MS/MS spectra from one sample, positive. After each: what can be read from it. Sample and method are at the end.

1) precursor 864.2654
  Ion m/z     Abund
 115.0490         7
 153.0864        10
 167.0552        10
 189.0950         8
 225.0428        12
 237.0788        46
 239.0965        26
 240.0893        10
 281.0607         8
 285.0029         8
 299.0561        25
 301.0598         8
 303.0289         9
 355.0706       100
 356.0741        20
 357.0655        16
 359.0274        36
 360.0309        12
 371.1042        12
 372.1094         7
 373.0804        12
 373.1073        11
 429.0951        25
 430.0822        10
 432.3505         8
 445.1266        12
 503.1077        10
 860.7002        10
Reads as siloxane background ion. Retention 620 s.

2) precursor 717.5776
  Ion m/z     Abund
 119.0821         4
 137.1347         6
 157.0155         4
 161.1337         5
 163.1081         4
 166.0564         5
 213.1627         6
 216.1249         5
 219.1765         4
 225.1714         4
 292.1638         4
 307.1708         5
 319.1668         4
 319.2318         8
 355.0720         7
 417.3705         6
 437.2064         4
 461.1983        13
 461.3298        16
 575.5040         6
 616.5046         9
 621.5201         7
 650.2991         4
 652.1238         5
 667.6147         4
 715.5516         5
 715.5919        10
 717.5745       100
Ion formula probably C46H78NaO4+. This ion alone may not settle the call. Retention 623 s.

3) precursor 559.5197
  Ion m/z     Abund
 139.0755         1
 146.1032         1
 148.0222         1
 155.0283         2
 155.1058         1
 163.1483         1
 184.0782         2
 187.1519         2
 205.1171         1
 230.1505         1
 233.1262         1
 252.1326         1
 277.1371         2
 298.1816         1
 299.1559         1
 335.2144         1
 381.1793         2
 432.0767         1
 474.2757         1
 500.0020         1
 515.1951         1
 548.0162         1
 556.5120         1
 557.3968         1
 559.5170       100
Composition C34H68N2NaO2+; not identified further. This ion alone may not settle the call. Retention 624 s.

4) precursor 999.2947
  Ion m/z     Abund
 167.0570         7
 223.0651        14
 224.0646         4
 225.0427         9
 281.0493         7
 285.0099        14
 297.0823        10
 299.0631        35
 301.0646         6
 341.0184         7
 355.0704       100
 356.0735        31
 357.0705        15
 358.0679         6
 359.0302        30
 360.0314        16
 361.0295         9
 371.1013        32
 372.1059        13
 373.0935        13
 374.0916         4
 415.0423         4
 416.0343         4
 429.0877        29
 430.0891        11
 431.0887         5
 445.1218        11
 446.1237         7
Reads as siloxane background ion. Retention 628 s.

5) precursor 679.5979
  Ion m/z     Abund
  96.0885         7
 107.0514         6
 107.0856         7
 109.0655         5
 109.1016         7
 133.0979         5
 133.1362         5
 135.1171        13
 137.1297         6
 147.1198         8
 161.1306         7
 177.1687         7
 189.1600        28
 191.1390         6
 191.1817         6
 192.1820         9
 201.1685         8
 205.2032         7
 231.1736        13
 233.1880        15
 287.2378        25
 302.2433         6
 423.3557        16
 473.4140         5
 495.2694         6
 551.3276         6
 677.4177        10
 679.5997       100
Small ions: 135.1171 C10H15+, 109.1016 C8H13+, 109.0655 C7H9O+, 107.0856 C8H11+. No formula scored well. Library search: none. Retention 632 s.

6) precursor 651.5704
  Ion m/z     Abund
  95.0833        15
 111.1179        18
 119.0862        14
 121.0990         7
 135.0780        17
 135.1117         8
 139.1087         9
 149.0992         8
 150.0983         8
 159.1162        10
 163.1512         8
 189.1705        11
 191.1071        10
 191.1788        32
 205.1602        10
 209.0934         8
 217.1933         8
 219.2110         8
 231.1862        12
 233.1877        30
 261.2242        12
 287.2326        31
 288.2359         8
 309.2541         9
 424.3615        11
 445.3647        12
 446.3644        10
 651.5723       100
Small ions: 159.1162 C12H15+, 135.1117 C5H15N2O2+, 119.0862 C9H11+. No formula scored well. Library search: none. Retention 658 s.

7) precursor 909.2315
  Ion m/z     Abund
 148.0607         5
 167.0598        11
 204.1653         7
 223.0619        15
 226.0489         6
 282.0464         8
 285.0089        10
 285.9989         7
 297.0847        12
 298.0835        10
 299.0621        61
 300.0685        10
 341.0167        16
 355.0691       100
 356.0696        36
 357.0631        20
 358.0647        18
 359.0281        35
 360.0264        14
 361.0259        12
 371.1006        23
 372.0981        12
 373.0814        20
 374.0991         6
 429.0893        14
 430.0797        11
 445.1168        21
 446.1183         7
Reads as siloxane background ion. Retention 659 s.

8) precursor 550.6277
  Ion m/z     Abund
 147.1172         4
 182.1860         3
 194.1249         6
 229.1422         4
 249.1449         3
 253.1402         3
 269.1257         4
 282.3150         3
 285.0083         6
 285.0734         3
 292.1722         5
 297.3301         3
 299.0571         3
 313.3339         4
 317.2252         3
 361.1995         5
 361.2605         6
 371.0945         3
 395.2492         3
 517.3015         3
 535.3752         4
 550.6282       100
Ion formula probably C38H80N+. Retention 663 s.

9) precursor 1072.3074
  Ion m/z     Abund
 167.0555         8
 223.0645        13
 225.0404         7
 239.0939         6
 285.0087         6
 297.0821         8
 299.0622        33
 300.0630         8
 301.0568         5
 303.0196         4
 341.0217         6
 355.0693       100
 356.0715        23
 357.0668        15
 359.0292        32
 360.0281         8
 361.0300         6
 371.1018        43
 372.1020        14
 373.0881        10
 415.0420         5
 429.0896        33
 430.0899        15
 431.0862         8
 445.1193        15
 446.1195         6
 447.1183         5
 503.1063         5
Reads as siloxane background ion. Retention 666 s.

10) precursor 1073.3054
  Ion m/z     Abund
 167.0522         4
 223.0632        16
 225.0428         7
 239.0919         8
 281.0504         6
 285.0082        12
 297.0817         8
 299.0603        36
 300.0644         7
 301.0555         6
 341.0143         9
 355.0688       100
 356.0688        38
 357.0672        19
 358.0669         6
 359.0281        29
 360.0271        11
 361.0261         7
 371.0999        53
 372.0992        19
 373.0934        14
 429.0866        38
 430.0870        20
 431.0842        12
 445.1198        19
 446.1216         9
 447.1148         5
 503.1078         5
Reads as siloxane background ion. Retention 667 s.

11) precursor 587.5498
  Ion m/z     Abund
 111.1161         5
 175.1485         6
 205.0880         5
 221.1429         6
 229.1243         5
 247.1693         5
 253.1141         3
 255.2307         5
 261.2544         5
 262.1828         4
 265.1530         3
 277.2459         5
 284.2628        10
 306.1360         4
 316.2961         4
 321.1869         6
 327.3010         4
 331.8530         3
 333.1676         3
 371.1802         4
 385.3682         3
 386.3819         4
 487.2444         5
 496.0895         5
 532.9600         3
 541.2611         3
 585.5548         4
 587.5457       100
Composition C36H72N2NaO2+; not identified further. This ion alone may not settle the call. Retention 685 s.

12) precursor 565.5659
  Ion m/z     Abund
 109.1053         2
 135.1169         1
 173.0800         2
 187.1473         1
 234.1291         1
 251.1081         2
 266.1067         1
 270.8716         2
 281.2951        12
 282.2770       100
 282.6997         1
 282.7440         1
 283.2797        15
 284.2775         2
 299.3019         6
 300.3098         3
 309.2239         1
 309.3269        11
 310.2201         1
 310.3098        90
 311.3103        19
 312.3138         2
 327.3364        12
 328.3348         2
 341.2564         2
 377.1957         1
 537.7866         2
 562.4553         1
[M+H]+ of C36H72N2O2; a weak lead is N-[2-(hexadecanoylamino)ethyl]octadecanamide, CCCCCCCCCCCCCCCCCC(=O)NCCNC(=O)CCCCCCCCCCCCCCC or something close to it. Class: Fatty Acyls. Retention 688 s.
Peak assignments: 281.2951 C18H37N2+; 282.2770 C18H36NO+; 309.3269 C20H41N2+; 310.3098 C20H40NO+; 327.3364 C20H43N2O+
Structure candidates for C36H72N2O2 [M+H]+, most likely first: 0.57 N-[2-(hexadecanoylamino)ethyl]octadecanamide, CCCCCCCCCCCCCCCCCC(=O)NCCNC(=O)CCCCCCCCCCCCCCC; 0.43 none of these

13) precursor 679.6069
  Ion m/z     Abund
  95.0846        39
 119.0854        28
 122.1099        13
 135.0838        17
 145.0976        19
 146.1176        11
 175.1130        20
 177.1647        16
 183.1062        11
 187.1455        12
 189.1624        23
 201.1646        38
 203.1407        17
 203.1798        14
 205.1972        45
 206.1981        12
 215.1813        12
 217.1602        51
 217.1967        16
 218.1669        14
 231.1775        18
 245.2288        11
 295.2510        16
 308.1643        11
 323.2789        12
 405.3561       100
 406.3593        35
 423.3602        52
Small ions: 146.1176 C7H16NO2+, 119.0854 C9H11+, 95.0846 C7H11+. No formula scored well. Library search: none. Retention 711 s.

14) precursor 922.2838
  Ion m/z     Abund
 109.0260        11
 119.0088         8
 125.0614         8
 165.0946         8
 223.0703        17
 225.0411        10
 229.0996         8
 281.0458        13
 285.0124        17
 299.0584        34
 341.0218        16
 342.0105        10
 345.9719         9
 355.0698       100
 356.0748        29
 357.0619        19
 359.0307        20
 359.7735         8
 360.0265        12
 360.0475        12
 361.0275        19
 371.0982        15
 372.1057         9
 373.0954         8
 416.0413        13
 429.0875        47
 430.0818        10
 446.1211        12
Reads as siloxane background ion. A better scan would help confirm this. Retention 715 s.

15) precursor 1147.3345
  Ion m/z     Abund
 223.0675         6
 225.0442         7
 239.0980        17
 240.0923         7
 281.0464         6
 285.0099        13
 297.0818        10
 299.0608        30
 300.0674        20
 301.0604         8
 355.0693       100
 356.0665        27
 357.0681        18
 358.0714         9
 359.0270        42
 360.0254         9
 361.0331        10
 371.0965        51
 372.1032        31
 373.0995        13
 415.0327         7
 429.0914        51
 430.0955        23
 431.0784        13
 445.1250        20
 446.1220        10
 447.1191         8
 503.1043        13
Reads as siloxane background ion. Retention 722 s.

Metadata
Instrument: maXis
Study design: Deconstruction of a lab-maintained Atta texana fungus garden into maple leaves, garden layers (top to bottom) and trash sections to map molecular changes as plant substrate is predigested. Extracts were profiled by LC-MS/MS.
Sample metadata: run type: blank; method: maXis Q-TOF, C18, positive ESI
Project: 3DAtta texana fungus garden
Repository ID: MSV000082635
